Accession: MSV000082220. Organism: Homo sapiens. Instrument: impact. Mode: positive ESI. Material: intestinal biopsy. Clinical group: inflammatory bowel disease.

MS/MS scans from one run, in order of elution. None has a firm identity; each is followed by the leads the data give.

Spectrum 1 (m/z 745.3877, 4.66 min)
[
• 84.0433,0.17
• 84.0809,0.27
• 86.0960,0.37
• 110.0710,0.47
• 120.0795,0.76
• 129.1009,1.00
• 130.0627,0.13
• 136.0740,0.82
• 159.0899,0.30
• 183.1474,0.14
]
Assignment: Small ions: 86.0960 C5H12N+, 84.0809 C5H10N+. No confident formula. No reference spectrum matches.

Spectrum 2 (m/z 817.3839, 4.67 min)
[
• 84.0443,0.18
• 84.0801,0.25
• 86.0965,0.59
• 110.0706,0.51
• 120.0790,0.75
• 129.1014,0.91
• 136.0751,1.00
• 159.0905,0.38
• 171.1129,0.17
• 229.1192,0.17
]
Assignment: Small ions: 159.0905 C10H11N2+, 110.0706 C5H8N3+, 86.0965 C5H12N+, 84.0801 C5H10N+, 84.0443 C4H6NO+. No confident formula. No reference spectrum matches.

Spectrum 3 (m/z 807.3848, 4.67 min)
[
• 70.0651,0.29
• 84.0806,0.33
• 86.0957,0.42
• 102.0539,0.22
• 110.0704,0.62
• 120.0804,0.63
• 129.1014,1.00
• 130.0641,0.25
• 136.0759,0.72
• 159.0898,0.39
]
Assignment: Small ions: 136.0759 C8H10NO+, 130.0641 C9H8N+, 110.0704 C5H8N3+, 102.0539 C4H8NO2+, 86.0957 C5H12N+, 84.0806 C5H10N+, 70.0651 C4H8N+. No confident formula. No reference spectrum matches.

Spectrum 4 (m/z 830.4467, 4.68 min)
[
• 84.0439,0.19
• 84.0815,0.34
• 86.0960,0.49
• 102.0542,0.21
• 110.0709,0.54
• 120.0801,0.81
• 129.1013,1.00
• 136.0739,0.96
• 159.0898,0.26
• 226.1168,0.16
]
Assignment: Small ions: 110.0709 C5H8N3+, 102.0542 C4H8NO2+, 86.0960 C5H12N+, 84.0439 C4H6NO+. No confident formula. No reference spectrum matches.

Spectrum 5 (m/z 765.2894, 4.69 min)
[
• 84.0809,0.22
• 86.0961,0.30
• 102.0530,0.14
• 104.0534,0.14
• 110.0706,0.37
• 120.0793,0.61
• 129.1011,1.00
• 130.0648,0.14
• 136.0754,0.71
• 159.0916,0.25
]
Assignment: Small ions: 159.0916 C10H11N2+, 136.0754 C8H10NO+, 130.0648 C9H8N+, 110.0706 C5H8N3+, 86.0961 C5H12N+, 84.0809 C5H10N+. No confident formula. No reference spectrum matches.

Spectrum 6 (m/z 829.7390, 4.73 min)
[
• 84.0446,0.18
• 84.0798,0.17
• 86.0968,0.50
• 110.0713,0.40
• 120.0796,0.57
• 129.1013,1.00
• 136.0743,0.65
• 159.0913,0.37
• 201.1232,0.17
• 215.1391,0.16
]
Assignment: Small ions: 159.0913 C10H11N2+, 86.0968 C5H12N+, 84.0798 C5H10N+, 84.0446 C4H6NO+. No confident formula. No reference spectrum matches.

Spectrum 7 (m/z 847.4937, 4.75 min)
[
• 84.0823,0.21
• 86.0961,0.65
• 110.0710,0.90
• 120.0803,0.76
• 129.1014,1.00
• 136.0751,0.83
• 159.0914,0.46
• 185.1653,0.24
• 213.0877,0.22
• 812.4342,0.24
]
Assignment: Small ions: 159.0914 C10H11N2+, 136.0751 C8H10NO+, 110.0710 C5H8N3+, 86.0961 C5H12N+. No confident formula. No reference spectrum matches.

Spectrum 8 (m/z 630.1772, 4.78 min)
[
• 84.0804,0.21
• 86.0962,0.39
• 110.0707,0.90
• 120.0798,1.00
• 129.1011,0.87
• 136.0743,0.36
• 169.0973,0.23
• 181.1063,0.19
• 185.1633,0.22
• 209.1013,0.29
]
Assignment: Small ions: 110.0707 C5H8N3+, 86.0962 C5H12N+, 84.0804 C5H10N+. No confident formula. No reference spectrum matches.

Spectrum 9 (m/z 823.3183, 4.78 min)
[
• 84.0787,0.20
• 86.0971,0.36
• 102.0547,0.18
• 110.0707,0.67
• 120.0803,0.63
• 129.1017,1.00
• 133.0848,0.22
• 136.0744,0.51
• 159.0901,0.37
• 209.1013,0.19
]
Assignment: Small ions: 110.0707 C5H8N3+, 102.0547 C4H8NO2+. No confident formula. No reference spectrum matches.

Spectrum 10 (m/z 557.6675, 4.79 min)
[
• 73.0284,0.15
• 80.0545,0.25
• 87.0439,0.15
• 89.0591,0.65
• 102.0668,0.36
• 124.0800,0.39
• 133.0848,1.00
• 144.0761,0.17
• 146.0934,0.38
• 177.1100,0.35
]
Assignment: Small ions: 144.0761 C5H10N3O2+, 89.0591 C4H9O2+, 87.0439 C4H7O2+, 73.0284 C3H5O2+. No confident formula. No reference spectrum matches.

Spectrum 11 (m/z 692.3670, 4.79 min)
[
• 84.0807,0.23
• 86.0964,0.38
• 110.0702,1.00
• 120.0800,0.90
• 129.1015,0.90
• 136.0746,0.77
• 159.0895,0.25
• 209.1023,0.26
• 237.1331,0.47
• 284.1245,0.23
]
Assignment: Small ions: 110.0702 C5H8N3+, 86.0964 C5H12N+, 84.0807 C5H10N+. No confident formula. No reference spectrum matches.

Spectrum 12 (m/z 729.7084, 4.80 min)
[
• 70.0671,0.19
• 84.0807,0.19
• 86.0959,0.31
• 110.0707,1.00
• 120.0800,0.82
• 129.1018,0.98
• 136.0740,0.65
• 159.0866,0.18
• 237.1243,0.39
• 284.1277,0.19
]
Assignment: Small ions: 110.0707 C5H8N3+, 86.0959 C5H12N+, 84.0807 C5H10N+. No confident formula. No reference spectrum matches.

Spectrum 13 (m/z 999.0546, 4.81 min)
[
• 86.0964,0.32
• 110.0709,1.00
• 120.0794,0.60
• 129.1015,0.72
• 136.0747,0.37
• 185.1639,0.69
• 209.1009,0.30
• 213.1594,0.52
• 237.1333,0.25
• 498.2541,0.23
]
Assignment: Small ions: 110.0709 C5H8N3+, 86.0964 C5H12N+. No confident formula. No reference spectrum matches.

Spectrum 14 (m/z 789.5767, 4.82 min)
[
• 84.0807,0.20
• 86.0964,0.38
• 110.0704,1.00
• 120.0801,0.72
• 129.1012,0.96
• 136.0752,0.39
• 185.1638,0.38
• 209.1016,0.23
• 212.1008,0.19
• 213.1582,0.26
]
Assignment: Small ions: 136.0752 C8H10NO+, 110.0704 C5H8N3+, 86.0964 C5H12N+, 84.0807 C5H10N+. No confident formula. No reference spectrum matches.

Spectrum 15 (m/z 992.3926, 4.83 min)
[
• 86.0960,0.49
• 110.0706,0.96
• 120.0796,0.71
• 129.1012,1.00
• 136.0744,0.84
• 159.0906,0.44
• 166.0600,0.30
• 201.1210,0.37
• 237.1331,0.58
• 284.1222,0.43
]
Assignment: Small ions: 159.0906 C10H11N2+, 110.0706 C5H8N3+, 86.0960 C5H12N+. No confident formula. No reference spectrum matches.
